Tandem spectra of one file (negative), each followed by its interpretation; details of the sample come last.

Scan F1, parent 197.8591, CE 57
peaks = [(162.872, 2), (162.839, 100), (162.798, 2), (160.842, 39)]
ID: Reads as inorganic or metal-containing ion. The spectrum may be mixed. Elutes at 399 s.

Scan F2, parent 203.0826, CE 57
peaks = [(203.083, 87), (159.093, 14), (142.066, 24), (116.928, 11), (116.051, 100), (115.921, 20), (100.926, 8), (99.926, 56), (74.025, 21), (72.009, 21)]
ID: Likely Tryptophan, NC(Cc1c[nH]c2ccccc12)C(=O)O (C11H12N2O2, [M-H]-). Class: Indoles and derivatives. The spectrum may be mixed. Elutes at 407 s.
Fragment ions: 203.083: precursor | 159.093: C10H11N2- loss of CO2 | 142.066: C10H8N- loss of CH3NO2 | 116.051: C8H6N- (piece *c1c[nH]c2ccccc12) | 74.025: C2H4NO2- glycinate | 72.009: C2H2NO2-
Structure candidates for C11H12N2O2 [M-H]-, most likely first: Tryptophan, NC(Cc1c[nH]c2ccccc12)C(=O)O, p=78% | something else, p=22%

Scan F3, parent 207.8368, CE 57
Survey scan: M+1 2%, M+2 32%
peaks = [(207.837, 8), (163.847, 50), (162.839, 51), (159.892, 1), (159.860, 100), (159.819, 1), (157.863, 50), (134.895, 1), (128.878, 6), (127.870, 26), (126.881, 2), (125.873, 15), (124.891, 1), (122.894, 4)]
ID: Reads as inorganic or metal-containing ion. Elutes at 405 s.

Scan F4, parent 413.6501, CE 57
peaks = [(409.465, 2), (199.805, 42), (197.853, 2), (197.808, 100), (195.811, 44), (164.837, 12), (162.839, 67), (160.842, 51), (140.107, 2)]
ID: Reads as inorganic or metal-containing ion. Elutes at 403 s.

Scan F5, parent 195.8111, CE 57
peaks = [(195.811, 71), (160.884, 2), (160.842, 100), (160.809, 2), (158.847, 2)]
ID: Reads as inorganic or metal-containing ion. Elutes at 400 s.

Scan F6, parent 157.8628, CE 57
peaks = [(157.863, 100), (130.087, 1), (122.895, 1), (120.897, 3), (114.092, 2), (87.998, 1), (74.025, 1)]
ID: Reads as inorganic or metal-containing ion. A better scan would help confirm this. Elutes at 399 s.

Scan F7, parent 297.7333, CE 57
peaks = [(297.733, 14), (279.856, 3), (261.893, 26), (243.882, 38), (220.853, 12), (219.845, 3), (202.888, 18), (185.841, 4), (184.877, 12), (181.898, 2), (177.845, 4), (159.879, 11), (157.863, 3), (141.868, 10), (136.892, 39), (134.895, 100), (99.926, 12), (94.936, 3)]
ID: Reads as inorganic or metal-containing ion. Elutes at 406 s.

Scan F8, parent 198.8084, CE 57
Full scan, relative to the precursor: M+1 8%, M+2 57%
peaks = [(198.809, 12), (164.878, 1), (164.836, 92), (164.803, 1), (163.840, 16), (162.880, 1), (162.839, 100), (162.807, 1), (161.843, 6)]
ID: Reads as inorganic or metal-containing ion. Elutes at 402 s.

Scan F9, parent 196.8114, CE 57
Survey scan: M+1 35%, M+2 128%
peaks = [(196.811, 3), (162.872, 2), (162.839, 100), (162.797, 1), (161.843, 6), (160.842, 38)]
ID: Reads as inorganic or metal-containing ion. Elutes at 398 s.

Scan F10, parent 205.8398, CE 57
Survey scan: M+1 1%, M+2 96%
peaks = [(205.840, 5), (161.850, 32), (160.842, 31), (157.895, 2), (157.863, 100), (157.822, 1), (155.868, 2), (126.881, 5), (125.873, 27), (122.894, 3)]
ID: Reads as inorganic or metal-containing ion. Elutes at 405 s.

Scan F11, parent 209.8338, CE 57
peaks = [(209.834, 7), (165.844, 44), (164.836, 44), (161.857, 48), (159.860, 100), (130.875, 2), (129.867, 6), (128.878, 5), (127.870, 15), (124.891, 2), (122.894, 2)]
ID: Reads as inorganic or metal-containing ion. Elutes at 401 s.

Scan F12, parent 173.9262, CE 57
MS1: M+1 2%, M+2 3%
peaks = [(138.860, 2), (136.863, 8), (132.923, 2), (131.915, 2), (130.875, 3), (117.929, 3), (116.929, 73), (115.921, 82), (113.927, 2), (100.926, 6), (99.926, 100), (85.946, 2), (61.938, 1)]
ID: Reads as metal adduct ion. Elutes at 407 s.

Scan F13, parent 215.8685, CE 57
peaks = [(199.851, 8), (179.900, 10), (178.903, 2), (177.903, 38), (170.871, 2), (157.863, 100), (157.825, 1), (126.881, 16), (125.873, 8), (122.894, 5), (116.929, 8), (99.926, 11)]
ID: Reads as inorganic or metal-containing ion. Elutes at 406 s.

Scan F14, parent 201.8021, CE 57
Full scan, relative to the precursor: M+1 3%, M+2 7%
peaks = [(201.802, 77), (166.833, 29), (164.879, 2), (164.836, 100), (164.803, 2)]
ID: Reads as inorganic or metal-containing ion. Elutes at 400 s.

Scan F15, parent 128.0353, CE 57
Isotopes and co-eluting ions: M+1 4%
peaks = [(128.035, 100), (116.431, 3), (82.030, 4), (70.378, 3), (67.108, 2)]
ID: The ion is C5H6NO3-. A better scan would help confirm this. Elutes at 403 s.

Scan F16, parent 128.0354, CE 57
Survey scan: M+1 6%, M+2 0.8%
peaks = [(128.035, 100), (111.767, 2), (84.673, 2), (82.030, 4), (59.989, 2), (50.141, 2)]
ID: The ion is C5H6NO3-. A better scan would help confirm this. Elutes at 408 s.

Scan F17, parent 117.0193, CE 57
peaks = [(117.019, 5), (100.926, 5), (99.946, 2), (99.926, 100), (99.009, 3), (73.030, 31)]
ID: Likely Succinic acid, O=C(O)CCC(=O)O (C4H6O4, [M-H]-). The spectrum may be mixed. Elutes at 403 s.

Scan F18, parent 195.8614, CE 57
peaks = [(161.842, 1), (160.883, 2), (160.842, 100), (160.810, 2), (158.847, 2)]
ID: Reads as inorganic or metal-containing ion. The spectrum may be mixed. Elutes at 399 s.

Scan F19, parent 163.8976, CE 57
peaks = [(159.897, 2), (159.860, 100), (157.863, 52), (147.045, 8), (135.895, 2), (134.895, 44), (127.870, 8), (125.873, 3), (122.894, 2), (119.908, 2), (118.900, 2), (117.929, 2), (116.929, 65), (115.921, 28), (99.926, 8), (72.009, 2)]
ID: Reads as inorganic or metal-containing ion. Elutes at 401 s.

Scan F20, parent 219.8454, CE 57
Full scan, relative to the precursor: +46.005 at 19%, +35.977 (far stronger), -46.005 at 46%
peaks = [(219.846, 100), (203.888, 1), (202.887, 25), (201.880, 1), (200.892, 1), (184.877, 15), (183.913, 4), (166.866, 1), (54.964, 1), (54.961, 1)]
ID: Reads as inorganic or metal-containing ion. Elutes at 398 s.

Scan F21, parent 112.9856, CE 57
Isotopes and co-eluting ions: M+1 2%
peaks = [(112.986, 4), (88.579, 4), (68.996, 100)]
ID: [M-H]- of C2HF3O2; best candidate, uncertain: Trifluoroacetic acid, O=C(O)C(F)(F)F. A better scan would help confirm this. Elutes at 409 s.
Fragment ions: 112.986: precursor | 68.996: CF3- loss of CO2
Structure candidates for C2HF3O2 [M-H]-, most likely first: Trifluoroacetic acid, O=C(O)C(F)(F)F, p=59% | 2,2-difluoro-2-hydroxyacetyl fluoride, O=C(F)C(O)(F)F, p=6% | 3,3,4-trifluorodioxetane, FC1OOC1(F)F, p=4% | something else, p=31%

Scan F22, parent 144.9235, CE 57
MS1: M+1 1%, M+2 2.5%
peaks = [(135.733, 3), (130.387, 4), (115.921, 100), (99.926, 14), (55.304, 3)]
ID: Reads as inorganic or metal-containing ion. Elutes at 408 s.

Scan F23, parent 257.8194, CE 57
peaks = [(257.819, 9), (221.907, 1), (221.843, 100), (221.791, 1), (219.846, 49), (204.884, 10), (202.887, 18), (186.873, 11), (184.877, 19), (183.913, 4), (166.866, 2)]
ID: Reads as inorganic or metal-containing ion. Elutes at 405 s.

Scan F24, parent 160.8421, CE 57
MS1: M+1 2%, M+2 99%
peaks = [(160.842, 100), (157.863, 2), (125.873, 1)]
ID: Reads as inorganic or metal-containing ion. A better scan would help confirm this. Elutes at 398 s.

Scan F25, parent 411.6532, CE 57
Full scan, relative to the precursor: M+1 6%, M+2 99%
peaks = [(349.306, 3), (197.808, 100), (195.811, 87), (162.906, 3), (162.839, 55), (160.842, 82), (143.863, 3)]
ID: Reads as inorganic or metal-containing ion. Elutes at 404 s.

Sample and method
Organism listed for the study: Eggerthella lenta
Acquired on: Thermo Q Exactive HF hybrid Orbitrap
Sample: arg group: R; time: 44; time point: TP3; strain: 2243; sample: R_2243_TP3i_2
Data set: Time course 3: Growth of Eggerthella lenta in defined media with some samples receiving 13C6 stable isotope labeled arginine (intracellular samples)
